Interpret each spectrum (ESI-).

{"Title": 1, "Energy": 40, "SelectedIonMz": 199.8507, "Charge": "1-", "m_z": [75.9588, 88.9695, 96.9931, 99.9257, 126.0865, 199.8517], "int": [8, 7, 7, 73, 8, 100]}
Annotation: Likely inorganic or metal-containing ion. Confidence 0.65. Eluted at 874 s.

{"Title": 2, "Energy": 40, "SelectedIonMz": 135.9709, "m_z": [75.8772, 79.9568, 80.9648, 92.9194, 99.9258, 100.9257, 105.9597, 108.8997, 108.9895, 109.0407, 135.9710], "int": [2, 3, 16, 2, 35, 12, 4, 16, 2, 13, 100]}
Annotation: Likely formula C2H3NO4S ([M-H]-, ion C2H2NO4S-). Eluted at 885 s.

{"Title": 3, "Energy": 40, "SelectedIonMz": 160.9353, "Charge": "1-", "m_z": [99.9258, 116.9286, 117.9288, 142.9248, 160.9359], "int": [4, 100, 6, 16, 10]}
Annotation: Likely inorganic or metal-containing ion. Confidence 0.80. Eluted at 885 s.

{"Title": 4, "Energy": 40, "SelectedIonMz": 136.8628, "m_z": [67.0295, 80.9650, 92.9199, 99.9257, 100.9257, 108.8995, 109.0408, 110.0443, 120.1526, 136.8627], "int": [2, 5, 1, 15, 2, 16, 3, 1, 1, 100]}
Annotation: Likely inorganic or metal-containing ion. Confidence 0.80. The spectrum may be mixed. Eluted at 880 s.

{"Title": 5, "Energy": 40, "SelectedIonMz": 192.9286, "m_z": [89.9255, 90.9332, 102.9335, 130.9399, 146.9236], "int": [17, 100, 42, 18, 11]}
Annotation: Likely inorganic or metal-containing ion. Confidence 0.80. Eluted at 885 s.

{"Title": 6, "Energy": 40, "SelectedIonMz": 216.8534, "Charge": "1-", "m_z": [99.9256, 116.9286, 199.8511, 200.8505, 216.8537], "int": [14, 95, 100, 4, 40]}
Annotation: Likely inorganic or metal-containing ion. Confidence 0.80. Eluted at 872 s.

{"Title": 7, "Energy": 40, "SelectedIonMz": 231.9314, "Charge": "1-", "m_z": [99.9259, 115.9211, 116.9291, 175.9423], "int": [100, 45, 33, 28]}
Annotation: Likely inorganic or metal-containing ion. Confidence 0.80. Eluted at 877 s.

{"Title": 8, "Energy": 40, "SelectedIonMz": 738.5076, "Charge": "1-", "m_z": [59.0133, 78.9585, 124.0432, 212.2547, 255.2332, 298.7417, 303.2315, 357.1723, 425.9615, 457.6658], "int": [19, 75, 22, 19, 100, 20, 96, 23, 25, 22], "ann": ["C2H3O2-", "O3P-", "", "", "C16H31O2-", "", "", "C17H28NO5P-•", "", ""]}
Annotation: Likely formula C41H74NO8P ([M-H]-, ion C41H73NO8P-). This scan alone may not settle the call. Confidence 0.76. Eluted at 874 s.
Possible structures for C41H74NO8P [M-H]- (probability): CCCCCC=CCC=CCCCCCCCC(=O)NCCOP(=O)(O)OCC(O)COC(=O)CCCCCCCC=CC=CCCCCCC, p=13% | CCCCCC=CCC=CCC=CCC=CCCCC(=O)NCCOP(=O)(O)OCC(O)COC(=O)CCCCCCCCCCCCCCC, p=4% | other, p=83%

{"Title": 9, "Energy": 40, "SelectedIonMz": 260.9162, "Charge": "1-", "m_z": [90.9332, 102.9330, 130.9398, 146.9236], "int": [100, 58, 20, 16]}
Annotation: Likely inorganic or metal-containing ion. Confidence 0.80. Eluted at 872 s.

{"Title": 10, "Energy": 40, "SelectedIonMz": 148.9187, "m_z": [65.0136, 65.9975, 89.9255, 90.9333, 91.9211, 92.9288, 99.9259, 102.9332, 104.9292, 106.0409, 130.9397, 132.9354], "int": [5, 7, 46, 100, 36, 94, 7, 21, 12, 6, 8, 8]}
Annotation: Likely inorganic or metal-containing ion. Confidence 0.80. Eluted at 873 s.

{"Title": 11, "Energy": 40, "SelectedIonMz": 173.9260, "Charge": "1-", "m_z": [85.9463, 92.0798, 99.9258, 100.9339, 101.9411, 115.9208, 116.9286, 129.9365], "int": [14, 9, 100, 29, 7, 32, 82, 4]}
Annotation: Likely inorganic or metal-containing ion. Confidence 0.80. Eluted at 884 s.

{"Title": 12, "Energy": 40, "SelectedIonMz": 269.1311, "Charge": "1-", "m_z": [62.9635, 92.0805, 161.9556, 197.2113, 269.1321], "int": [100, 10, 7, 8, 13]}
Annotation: Likely formula C14H23O3P ([M-H]-, ion C14H22O3P-). Likely class: Benzene and substituted derivatives. Confidence 0.75. Eluted at 877 s.

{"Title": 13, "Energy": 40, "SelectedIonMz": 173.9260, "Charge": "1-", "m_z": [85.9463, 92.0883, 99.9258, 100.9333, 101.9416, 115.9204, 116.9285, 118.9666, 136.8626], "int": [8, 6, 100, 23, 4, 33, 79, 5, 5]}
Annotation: Likely inorganic or metal-containing ion. Confidence 0.80. Eluted at 874 s.

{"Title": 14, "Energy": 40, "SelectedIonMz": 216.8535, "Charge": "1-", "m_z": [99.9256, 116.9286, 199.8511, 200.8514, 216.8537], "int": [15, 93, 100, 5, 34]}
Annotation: Likely inorganic or metal-containing ion. Confidence 0.80. Eluted at 884 s.

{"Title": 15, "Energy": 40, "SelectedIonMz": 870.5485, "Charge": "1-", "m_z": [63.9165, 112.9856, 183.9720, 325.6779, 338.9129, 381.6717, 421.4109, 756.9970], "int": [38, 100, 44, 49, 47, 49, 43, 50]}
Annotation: Tentative composition C46H81NO12P-. This ion alone may not settle the call. Much of the strong signal is not assigned to this ion. Eluted at 875 s.

{"Title": 16, "Energy": 40, "SelectedIonMz": 558.3322, "Charge": "1-", "m_z": [51.9174, 135.0679, 192.0153, 283.2645, 332.1437, 444.7974, 508.3443, 543.6160], "int": [9, 9, 9, 100, 10, 10, 17, 13], "ann": ["", "", "", "C18H35O2-", "", "", "", ""]}
Annotation: Probably LPC 18:0, C26H54NO7P, as [M+Cl]-. This scan alone may not settle the call. Confidence 0.80. Eluted at 871 s.

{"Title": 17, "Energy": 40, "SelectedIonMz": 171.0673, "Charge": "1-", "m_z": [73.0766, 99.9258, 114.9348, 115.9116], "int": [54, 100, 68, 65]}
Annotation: Likely inorganic or metal-containing ion. This scan alone may not settle the call. Confidence 0.78. Eluted at 878 s.

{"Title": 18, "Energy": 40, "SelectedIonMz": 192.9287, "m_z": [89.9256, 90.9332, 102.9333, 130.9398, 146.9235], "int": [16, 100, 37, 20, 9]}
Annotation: Likely inorganic or metal-containing ion. Confidence 0.80. Eluted at 871 s.

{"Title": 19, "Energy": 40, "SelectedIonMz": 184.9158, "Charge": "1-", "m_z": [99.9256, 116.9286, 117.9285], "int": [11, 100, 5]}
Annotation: Likely inorganic or metal-containing ion. Confidence 0.80. Eluted at 880 s.

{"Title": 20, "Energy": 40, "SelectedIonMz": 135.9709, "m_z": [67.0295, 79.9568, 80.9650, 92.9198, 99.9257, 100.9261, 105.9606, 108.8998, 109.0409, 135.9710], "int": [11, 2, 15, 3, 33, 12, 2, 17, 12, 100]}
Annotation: Likely formula C2H3NO4S ([M-H]-, ion C2H2NO4S-). Eluted at 873 s.

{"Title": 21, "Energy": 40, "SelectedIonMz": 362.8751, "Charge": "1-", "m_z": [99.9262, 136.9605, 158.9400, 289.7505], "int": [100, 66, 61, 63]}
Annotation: Likely inorganic or metal-containing ion. Confidence 0.65. Eluted at 877 s.

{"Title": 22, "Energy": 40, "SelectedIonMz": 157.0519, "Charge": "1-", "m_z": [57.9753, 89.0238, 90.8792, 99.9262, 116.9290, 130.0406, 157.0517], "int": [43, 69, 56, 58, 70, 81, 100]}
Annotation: Tentative composition C8H5N4-. This scan alone may not settle the call. Much of the strong signal is not assigned to this ion. Eluted at 883 s.

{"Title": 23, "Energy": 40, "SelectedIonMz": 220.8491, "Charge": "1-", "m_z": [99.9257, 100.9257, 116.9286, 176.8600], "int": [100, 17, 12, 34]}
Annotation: Likely inorganic or metal-containing ion. This scan alone may not settle the call. Confidence 0.78. Eluted at 880 s.

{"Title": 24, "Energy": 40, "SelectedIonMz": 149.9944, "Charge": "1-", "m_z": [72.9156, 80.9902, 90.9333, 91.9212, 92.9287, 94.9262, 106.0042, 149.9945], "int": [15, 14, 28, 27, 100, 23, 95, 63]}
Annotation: Likely inorganic or metal-containing ion. Confidence 0.80. Eluted at 879 s.

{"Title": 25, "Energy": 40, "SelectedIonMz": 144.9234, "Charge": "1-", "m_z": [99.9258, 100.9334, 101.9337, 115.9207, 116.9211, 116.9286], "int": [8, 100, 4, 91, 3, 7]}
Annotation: Likely inorganic or metal-containing ion. Confidence 0.80. Eluted at 873 s.

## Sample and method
Source: Canis lupus familiaris
Instrument: Thermo Q Exactive Orbitrap
Study design: Serum metabolomes of diabetic dogs were compared with breed-matched healthy control dogs to test whether they resemble human type 1 diabetes. Untargeted LC-MS was run in positive and negative ion modes.
Material: serum
Sample: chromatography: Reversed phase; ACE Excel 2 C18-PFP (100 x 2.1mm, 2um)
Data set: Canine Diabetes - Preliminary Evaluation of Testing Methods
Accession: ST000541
